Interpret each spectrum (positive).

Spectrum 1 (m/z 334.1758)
109.0646 6 = C7H9O+ / 110.8748 5 / 131.0858 5 = C10H11+ / 194.0812 7 = C10H12NO3+ / 243.9566 6 / 274.1536 41 / 315.1954 7 / 316.1652 54 = C17H22N3O3+ / 317.1671 6 / 334.1753 100 = C17H24N3O4+ (precursor)
Assignment: Tentative composition C17H24N3O4+. A better scan would help confirm this. Retention 3.0 min.

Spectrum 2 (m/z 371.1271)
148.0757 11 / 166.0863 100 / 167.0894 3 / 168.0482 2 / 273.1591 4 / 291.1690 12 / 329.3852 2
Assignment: Formula candidates: C16H23N2O6S+, score 0.10. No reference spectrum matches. Retention 3.0 min.

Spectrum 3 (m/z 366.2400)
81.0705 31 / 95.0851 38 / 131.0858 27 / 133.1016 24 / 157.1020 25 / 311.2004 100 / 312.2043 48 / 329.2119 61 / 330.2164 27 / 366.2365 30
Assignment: Small ions: 133.1016 C10H13+, 131.0858 C10H11+, 95.0851 C7H11+, 81.0705 C6H9+. No formula scored well. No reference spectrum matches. Retention 3.1 min.

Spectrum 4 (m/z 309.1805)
55.0548 16 = C4H7+ / 71.0859 13 = C5H11+ / 83.0856 36 = C6H11+ / 99.0805 8 = C6H11O+ / 126.0913 100 = C7H12NO+ / 139.0502 15 = C6H7N2O2+ / 166.0864 32 = C9H12NO2+ / 291.1342 7 / 291.1689 47 / 309.1791 6 = C16H25N2O4+ (precursor)
Assignment: Tentative composition C16H25N2O4+. This ion alone may not settle the call. Retention 3.1 min.

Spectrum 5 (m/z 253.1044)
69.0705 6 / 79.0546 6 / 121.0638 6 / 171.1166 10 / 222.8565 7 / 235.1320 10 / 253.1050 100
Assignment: Tentative composition C11H18NaO5+. This ion alone may not settle the call. Retention 3.1 min.

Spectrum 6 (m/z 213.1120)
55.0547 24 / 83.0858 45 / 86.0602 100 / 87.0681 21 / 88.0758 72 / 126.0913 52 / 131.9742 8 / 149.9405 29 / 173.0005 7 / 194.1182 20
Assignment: Tentative composition C11H17O4+. This ion alone may not settle the call. Some main peaks are unassigned, so the spectrum may be mixed. Retention 3.1 min.

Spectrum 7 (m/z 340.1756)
55.0547 14 = C4H7+ / 83.0856 47 = C6H11+ / 126.0914 100 = C7H12NO+ / 196.0970 3 / 212.1282 10 = C11H18NO3+ / 340.1761 16 = C17H26NO6+ (precursor)
Assignment: Tentative composition C17H26NO6+. Retention 3.1 min.

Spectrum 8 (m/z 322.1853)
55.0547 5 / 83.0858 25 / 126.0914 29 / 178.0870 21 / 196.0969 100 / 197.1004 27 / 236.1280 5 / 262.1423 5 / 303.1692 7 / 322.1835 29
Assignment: Tentative composition C17H25N2O4+. What was isolated is the M+1 isotope of that ion. Retention 3.1 min.

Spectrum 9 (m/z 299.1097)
51.0458 14 / 93.0700 21 = C7H9+ / 105.0701 16 = C8H9+ / 107.0854 16 = C8H11+ / 145.1015 86 = C11H13+ / 213.0745 15 / 253.1954 35 / 299.1093 100 = C12H20NaO7+ (precursor)
Assignment: [M+Na]+ of C12H20O7; best candidate, uncertain: 3R-[3R-(3R-Hydroxybutyryloxy)-butyryloxy)buteric acid, CC(O)CC(=O)OC(C)CC(=O)OC(C)CC(=O)O. A better scan would help confirm this. Retention 3.1 min.
Structure candidates for C12H20O7 [M+Na]+, most likely first: 3R-[3R-(3R-Hydroxybutyryloxy)-butyryloxy)buteric acid, CC(O)CC(=O)OC(C)CC(=O)OC(C)CC(=O)O, p=52%; 2-[3-(4-hydroxybutanoyloxy)butanoyloxy]butanoic acid, CCC(OC(=O)CC(C)OC(=O)CCCO)C(=O)O, p=3%; something else, p=45%

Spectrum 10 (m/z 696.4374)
87.0441 14 = C4H7O2+ / 89.0598 100 = C4H9O2+ (*CCOCCO) / 123.9153 3 / 131.0704 4 / 133.0860 54 = C6H13O3+ (*CCOCCOCCO) / 177.1121 15 = C8H17O4+ (*CCOCCOCCOCCO) / 343.1882 4 / 530.3254 3 / 546.4896 3 / 629.7757 4
Assignment: [M+NH4]+ of C30H62O16, probably HO-PEG15-OH, OCCOCCOCCOCCOCCOCCOCCOCCOCCOCCOCCOCCOCCOCCOCCO. Likely class: Organooxygen compounds. Retention 3.2 min.
Structure candidates for C30H62O16 [M+NH4]+, most likely first: HO-PEG15-OH, OCCOCCOCCOCCOCCOCCOCCOCCOCCOCCOCCOCCOCCOCCOCCO, p=88%; something else, p=12%

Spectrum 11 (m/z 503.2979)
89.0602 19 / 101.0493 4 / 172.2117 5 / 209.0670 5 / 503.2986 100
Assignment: Likely formula C27H44O7 ([M+Na]+, ion C27H44NaO7+). A better scan would help confirm this. Retention 3.2 min.
Structure candidates for C27H44O7 [M+Na]+, most likely first: Ecdysterone, CC(C)(O)CCC(O)C(C)(O)C1CCC2(O)C3=CC(=O)C4CC(O)C(O)CC4(C)C3CCC12C, p=9%; 25S-Inokosterone, CC(CO)CCC(O)C(C)(O)C1CCC2(O)C3=CC(=O)C4CC(O)C(O)CC4(C)C3CCC12C, p=8%; CC(C(O)CCC(C)(C)O)C1CCC2(O)C3=CC(=O)C4(O)CC(O)C(O)CC4(C)C3CCC12C, p=7%; Ajugasterone C, CC(C)CCC(O)C(C)(O)C1CCC2(O)C3=CC(=O)C4CC(O)C(O)CC4(C)C3C(O)CC12C, p=6%; CC(CCCC(C)(O)C(O)O)C1CCC2(O)C3=CC(=O)C4CC(O)C(O)CC4(C)C3CCC12C, p=3%; something else, p=67%

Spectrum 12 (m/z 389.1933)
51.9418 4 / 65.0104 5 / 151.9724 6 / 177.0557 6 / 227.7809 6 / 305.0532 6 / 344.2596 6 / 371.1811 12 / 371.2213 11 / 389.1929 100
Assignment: Tentative composition C20H30NaO6+. Retention 3.2 min.

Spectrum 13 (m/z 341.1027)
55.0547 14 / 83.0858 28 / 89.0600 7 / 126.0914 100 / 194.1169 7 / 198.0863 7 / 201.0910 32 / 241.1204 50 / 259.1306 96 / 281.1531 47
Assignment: Small ions: 126.0914 C7H12NO+, 89.0600 C4H9O2+, 83.0858 C6H11+, 55.0547 C4H7+. No formula scored well. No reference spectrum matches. Retention 3.2 min.

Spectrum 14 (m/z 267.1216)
149.0962 2 / 161.0959 15 = C11H13O+ / 207.1016 100 = C12H15O3+ / 208.1048 8 / 221.1171 13 = C13H17O3+ / 227.0594 13 / 245.0697 24 / 249.1123 16 = C14H17O4+ / 263.0800 4 / 267.1196 21 = C14H19O5+ (precursor)
Assignment: Likely formula C14H18O5 ([M+H]+, ion C14H19O5+). A better scan would help confirm this. Retention 3.2 min.
Structure candidates for C14H18O5 [M+H]+, most likely first: Cc1c(C=CCCC(=O)O)oc(CCC(=O)O)c1C (in silico), p=14%; something else, p=86%

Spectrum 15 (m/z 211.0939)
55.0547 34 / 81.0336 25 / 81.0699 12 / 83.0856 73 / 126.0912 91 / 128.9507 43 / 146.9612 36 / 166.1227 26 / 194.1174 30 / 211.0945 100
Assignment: Tentative composition C9H16NaO4+. Retention 3.2 min.

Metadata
Species: Rattus norvegicus
MS platform: Q Exactive
Preparation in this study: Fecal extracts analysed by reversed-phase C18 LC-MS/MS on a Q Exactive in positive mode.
Material: feces
Treatment: control diet
Setting: chronic disruption of rhythms
Dataset: ONR Primary - Rat - fecal
Accession: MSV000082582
